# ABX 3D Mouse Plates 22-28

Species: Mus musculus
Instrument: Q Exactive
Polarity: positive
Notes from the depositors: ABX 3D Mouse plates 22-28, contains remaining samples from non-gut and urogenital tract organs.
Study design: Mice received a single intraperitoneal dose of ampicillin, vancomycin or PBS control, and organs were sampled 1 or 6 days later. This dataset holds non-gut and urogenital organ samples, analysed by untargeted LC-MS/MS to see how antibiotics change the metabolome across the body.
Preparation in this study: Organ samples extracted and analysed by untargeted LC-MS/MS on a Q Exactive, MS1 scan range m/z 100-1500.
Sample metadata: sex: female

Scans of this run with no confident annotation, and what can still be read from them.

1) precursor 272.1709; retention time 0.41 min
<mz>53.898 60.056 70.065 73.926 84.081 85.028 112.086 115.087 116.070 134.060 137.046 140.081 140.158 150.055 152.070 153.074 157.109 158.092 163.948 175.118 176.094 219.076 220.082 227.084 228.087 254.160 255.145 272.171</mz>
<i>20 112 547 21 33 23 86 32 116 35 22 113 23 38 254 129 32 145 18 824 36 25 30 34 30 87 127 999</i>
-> [M+H]+ of C11H21N5O3; a weak lead is Prolylarginine, N=C(N)NCCCC(NC(=O)C1CCCN1)C(=O)O or something close to it. Class: Carboxylic acids and derivatives.
Chance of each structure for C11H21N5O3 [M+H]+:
Prolylarginine, N=C(N)NCCCC(NC(=O)C1CCCN1)C(=O)O (0.43)
other (0.57)
Peak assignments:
m/z 70.065 C4H8N+
m/z 84.081 C5H10N+
m/z 112.086 C5H10N3+
m/z 116.070 C5H10NO2+
m/z 134.060 C8H8NO+
m/z 140.081 C6H10N3O+
m/z 150.055 C8H8NO2+
m/z 152.070 C8H10NO2+
m/z 158.092 C6H12N3O2+
m/z 175.118 C6H15N4O2+ (C5H7NO lost)
m/z 254.160 C11H20N5O2+ (H2O lost)
m/z 255.145 C11H19N4O3+ (NH3 lost)
m/z 272.171 C11H22N5O3+ (precursor)

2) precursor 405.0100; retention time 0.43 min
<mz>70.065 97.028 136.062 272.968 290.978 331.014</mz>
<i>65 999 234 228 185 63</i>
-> Ranked ion formulas (unconfirmed): C10H11N6O8P2+ (score 0.08, explains 91%). Losses from the precursor: C5H8O4 to 272.968. Fragments with one fitting formula: 136.062 C5H6N5+, 97.028 C5H5O2+, 70.065 C4H8N+. Commonly read as 136.062 (protonated adenine), though other structures fit.

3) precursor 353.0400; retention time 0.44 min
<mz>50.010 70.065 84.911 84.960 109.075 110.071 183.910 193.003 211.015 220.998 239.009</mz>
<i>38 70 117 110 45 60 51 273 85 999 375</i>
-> Ranked ion formulas (unconfirmed): C9H15N4O7P2+ (score 0.61, explains 74%). If C9H15N4O7P2+: main product ions: 239.009 C4H9N4O4P2+, 220.998 C4H7N4O3P2+, 110.071 C5H8N3+, 109.075 C6H9N2+, 70.065 C4H8N+. Losses from the precursor: C5H8O4 to 220.998.

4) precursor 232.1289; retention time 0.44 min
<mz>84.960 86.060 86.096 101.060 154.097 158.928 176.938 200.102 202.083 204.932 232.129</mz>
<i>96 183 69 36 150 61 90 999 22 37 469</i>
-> C9H18N3O4+; most likely C9H17N3O4 as [M+H]+. No structure assigned. Class: Carboxylic acids and derivatives. A better scan would help confirm this.
Peak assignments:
m/z 86.060 C4H8NO+
m/z 86.096 C5H12N+
m/z 154.097 C7H12N3O+ (C2H6O3 lost)
m/z 200.102 C8H14N3O3+ (CH4O lost)
m/z 232.129 C9H18N3O4+ (precursor)

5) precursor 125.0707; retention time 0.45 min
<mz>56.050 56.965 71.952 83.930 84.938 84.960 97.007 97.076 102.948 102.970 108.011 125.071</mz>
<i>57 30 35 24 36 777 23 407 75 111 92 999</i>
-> C6H9N2O+; most likely C6H8N2O as [M+H]+. No structure assigned.

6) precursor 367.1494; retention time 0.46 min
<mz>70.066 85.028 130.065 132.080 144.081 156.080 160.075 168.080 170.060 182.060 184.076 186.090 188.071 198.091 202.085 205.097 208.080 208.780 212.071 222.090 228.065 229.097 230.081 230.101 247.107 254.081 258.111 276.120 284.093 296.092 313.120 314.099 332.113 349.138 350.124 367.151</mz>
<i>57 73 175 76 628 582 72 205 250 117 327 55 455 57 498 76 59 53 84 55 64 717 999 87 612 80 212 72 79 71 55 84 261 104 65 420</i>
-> Ranked ion formulas (unconfirmed): C17H23N2O7+ (score 0.90, explains 92%). If right, neutral C17H22N2O7, [M+H]+. If C17H23N2O7+: assigned ions: 350.124 C17H20NO7+, 349.138 C17H21N2O6+, 332.113 C17H18NO6+, 296.092 C17H14NO4+, 258.111 C15H16NO3+, 254.081 C15H12NO3+, 247.107 C13H15N2O3+, 230.081 C13H12NO3+, 229.097 C13H13N2O2+, 222.090 C15H12NO+, 205.097 C11H13N2O2+, 202.085 C12H12NO2+, 198.091 C13H12NO+, 188.071 C11H10NO2+, 186.090 C12H12NO+, 184.076 C12H10NO+, 182.060 C12H8NO+, 170.060 C11H8NO+, 168.080 C12H10N+, 160.075 C10H10NO+, 156.080 C11H10N+, 144.081 C10H10N+, 132.080 C9H10N+, 130.065 C9H8N+, 85.028 C4H5O2+, 70.066 C4H8N+. Losses from the precursor: H2O to 349.138, H2O + NH3 to 332.113.

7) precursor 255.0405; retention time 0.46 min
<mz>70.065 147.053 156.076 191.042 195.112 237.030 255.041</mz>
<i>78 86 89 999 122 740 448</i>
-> Ion formula probably C8H12N2NaO4S+.
Peak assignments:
m/z 70.065 C4H8N+
m/z 147.053 C6H8N2NaO+
m/z 191.042 C7H8N2NaO3+ (CH4OS lost)
m/z 237.030 C8H10N2NaO3S+ (H2O lost)
m/z 255.041 C8H12N2NaO4S+ (precursor)

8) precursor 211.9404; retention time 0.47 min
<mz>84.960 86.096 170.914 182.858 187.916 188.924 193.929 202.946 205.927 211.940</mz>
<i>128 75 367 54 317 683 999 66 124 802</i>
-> Reads as inorganic or metal-containing ion.

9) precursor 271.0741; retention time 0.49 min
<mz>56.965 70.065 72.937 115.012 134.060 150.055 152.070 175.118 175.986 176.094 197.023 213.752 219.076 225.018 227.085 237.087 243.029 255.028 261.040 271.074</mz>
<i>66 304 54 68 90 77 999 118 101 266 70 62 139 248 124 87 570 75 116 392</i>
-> C11H15N2O4S+; most likely C11H14N2O4S as [M+H]+. No structure assigned. A better scan would help confirm this.
Chance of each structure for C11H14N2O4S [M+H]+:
Cc1ncc(CO)c(C2NC(C(=O)O)CS2)c1O (0.17)
Cc1ncc(CO)c(C=NC(CS)C(=O)O)c1O (in silico) (0.03)
other (0.80)
Peak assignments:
m/z 70.065 C4H8N+
m/z 134.060 C8H8NO+
m/z 150.055 C8H8NO2+
m/z 152.070 C8H10NO2+
m/z 176.094 C10H12N2O+•
m/z 219.076 C11H11N2O3+ (H4OS lost)
m/z 227.085 C10H15N2O2S+ (CO2 lost)
m/z 237.087 C11H13N2O4+ (H2S lost)
m/z 271.074 C11H15N2O4S+ (precursor)

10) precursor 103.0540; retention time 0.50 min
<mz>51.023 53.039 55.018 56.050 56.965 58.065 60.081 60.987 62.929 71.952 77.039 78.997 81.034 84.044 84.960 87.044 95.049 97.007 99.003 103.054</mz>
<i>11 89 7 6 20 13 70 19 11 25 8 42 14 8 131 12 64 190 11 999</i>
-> Ion formula C8H7+; adduct and structure open. A better scan would help confirm this.

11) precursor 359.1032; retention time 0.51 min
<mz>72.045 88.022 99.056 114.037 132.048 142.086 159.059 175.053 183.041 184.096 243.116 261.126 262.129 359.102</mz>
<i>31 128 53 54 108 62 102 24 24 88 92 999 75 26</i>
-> Likely Phosphopantetheine, CC(C)(COP(=O)(O)O)C(O)C(=O)NCCC(=O)NCCS (C11H23N2O7PS, [M+H]+). Class: Organic phosphoric acids and derivatives.
Chance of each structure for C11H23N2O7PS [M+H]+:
Phosphopantetheine, CC(C)(COP(=O)(O)O)C(O)C(=O)NCCC(=O)NCCS (0.79)
other (0.21)
Peak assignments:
m/z 88.022 C3H6NS+
m/z 99.056 C4H7N2O+
m/z 114.037 C5H8NS+
m/z 132.048 C5H10NOS+ (*CCC(=O)NCCS)
m/z 142.086 C7H12NO2+
m/z 159.059 C6H11N2OS+
m/z 184.096 C9H14NO3+
m/z 261.126 C11H21N2O3S+ (*CC(C)(C)C(O)C(=O)NCCC(=O)NCCS)
m/z 359.102 C11H24N2O7PS+ (precursor)

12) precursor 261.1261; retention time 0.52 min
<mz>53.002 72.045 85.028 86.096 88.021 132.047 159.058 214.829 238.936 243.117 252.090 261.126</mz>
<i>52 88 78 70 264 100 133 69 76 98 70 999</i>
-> C11H21N2O3S+; most likely C11H20N2O3S as [M+H]+. No structure assigned. Class: Carboxylic acids and derivatives.
Chance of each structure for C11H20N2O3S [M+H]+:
CC(O)C1CC2SC(N(C)C)=NC2C(O)C1O (0.38)
CN(C)C(=O)C1CSCN1C(=O)OC(C)(C)C (0.04)
other (0.58)
Peak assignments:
m/z 53.002 C3HO+
m/z 72.045 C3H6NO+
m/z 85.028 C4H5O2+
m/z 86.096 C5H12N+
m/z 88.021 C3H6NS+
m/z 132.047 C5H10NOS+
m/z 159.058 C6H11N2OS+
m/z 261.126 C11H21N2O3S+ (precursor)

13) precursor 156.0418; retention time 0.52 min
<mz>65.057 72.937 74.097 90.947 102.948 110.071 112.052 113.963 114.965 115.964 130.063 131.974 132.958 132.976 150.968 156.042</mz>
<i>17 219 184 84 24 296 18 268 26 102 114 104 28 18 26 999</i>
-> No confident match or formula.

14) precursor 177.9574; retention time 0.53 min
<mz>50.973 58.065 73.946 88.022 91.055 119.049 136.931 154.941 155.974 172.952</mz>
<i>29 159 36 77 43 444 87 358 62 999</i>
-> Reads as inorganic or metal-containing ion. A better scan would help confirm this.

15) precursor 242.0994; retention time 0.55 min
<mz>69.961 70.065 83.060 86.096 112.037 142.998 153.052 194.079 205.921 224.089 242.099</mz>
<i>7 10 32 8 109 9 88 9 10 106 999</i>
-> Likely pantothenic acid, CC(C)(CO)C(O)C(=O)NCCC(=O)O (C9H17NO5, [M+Na]+).
Chance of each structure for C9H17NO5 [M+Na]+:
pantothenic acid, CC(C)(CO)C(O)C(=O)NCCC(=O)O (0.83)
other (0.17)
Peak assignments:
m/z 70.065 C4H8N+
m/z 86.096 C5H12N+
m/z 112.037 C3H7NNaO2+
m/z 153.052 C6H10NaO3+ (C3H7NO2 lost)
m/z 194.079 C8H13NNaO3+ (CH4O2 lost)
m/z 224.089 C9H15NNaO4+ (H2O lost)
m/z 242.099 C9H17NNaO5+ (precursor)
